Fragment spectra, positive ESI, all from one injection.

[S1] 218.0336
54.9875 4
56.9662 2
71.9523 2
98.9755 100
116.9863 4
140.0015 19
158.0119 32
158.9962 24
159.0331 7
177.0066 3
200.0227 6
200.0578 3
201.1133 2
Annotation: Likely calcium adduct ion: CaC6H12NO5+. Eluted at 7 s.

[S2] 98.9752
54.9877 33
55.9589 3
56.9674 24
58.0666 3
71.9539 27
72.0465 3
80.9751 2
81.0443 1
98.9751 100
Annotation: Likely inorganic or metal-containing ion. Eluted at 8 s.

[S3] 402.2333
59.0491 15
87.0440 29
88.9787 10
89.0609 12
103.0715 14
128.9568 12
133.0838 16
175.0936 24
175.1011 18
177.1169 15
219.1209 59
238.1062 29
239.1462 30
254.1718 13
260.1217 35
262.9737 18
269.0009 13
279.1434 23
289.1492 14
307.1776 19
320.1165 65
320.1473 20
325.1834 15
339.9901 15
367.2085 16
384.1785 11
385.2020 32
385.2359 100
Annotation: By mass alone: 89.0609 C4H9O2+, 87.0440 C4H7O2+, 59.0491 C3H7O+. Eluted at 24 s.

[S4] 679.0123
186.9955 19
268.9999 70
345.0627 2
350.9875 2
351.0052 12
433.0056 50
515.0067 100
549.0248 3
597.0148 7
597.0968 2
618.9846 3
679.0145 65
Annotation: Likely salt cluster ion: C16H24O16Na9+. Eluted at 26 s.

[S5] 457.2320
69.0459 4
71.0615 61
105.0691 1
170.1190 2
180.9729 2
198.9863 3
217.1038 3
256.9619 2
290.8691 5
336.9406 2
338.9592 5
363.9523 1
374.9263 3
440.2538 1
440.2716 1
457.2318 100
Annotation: By mass alone: 71.0615 C3H7N2+, 69.0459 C3H5N2+. Eluted at 32 s.

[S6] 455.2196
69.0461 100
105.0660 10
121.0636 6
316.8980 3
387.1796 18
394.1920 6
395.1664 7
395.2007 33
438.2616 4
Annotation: Neutral losses: C2H4O2 to 395.2007. By mass alone: 69.0461 C3H5N2+. Eluted at 33 s.

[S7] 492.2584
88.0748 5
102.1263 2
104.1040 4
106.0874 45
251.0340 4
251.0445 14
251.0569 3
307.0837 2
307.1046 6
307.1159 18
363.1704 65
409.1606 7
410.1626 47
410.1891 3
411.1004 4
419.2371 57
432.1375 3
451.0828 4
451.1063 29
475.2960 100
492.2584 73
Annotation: By mass alone: 106.0874 C4H12NO2+, 88.0748 C4H10NO+. Eluted at 34 s.

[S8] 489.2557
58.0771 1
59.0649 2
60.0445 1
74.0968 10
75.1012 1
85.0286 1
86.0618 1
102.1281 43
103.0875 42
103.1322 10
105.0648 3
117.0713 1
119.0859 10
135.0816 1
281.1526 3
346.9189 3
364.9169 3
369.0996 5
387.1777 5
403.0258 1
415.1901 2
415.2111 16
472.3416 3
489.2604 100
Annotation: By mass alone: 119.0859 C9H11+, 105.0648 C3H9N2O2+, 103.0875 C4H11N2O+, 102.1281 C6H16N+, 74.0968 C4H12N+. Eluted at 37 s.

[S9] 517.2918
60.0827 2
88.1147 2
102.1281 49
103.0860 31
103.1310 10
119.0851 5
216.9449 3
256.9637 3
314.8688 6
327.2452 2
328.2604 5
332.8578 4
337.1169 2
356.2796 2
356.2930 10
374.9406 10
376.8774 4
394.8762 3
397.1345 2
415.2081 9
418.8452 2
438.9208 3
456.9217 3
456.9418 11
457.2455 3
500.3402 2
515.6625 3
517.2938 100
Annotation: By mass alone: 103.0860 C4H11N2O+, 102.1281 C6H16N+. Eluted at 44 s.

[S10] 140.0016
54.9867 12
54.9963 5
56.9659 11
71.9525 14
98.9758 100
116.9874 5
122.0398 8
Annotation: Likely inorganic or metal-containing ion. Eluted at 53 s.

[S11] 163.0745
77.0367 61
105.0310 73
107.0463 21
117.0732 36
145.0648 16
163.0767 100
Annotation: Ion C10H11O2+, likely [M+H]+ of C10H10O2; structure open. Eluted at 57 s.

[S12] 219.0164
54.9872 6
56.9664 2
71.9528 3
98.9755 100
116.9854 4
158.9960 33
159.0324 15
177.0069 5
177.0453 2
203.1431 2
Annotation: Likely metal adduct ion. Eluted at 83 s.

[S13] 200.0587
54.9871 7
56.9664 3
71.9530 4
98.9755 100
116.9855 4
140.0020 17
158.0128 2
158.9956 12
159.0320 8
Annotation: Likely calcium adduct ion: CaC7H14NO3+. Eluted at 91 s.

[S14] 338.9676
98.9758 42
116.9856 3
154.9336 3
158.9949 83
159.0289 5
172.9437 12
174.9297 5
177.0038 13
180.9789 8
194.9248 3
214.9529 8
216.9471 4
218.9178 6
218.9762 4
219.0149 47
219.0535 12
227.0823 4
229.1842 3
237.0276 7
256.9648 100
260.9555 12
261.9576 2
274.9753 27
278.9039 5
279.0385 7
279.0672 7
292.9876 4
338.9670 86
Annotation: Likely inorganic or metal-containing ion. Eluted at 91 s.

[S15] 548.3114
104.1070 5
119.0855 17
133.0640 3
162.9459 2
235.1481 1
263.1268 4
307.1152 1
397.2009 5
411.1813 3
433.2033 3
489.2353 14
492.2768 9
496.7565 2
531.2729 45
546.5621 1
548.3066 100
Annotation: Neutral losses: C3H9N to 489.2353. By mass alone: 119.0855 C9H11+, 104.1070 C5H14NO+. Eluted at 130 s.

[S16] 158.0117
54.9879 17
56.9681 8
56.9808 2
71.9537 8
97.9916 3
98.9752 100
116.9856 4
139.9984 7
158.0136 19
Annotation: Likely inorganic or metal-containing ion. Eluted at 143 s.

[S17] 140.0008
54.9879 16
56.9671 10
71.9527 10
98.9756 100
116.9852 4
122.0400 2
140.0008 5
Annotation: Likely inorganic or metal-containing ion. Eluted at 147 s.

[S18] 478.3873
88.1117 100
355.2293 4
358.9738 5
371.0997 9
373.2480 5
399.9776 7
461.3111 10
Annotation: By mass alone: 88.1117 C5H14N+. Candidate ion formulas, none certain: C29H52NO4+ (score 0.09, explains 40%). Eluted at 149 s.

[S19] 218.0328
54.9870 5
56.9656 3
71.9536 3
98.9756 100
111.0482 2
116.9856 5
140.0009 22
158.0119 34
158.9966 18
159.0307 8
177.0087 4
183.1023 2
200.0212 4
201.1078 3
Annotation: Likely calcium adduct ion: CaC6H12NO5+. Eluted at 160 s.

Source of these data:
This injection: run type: standard; material: lipid standards; method: positive mode
Study: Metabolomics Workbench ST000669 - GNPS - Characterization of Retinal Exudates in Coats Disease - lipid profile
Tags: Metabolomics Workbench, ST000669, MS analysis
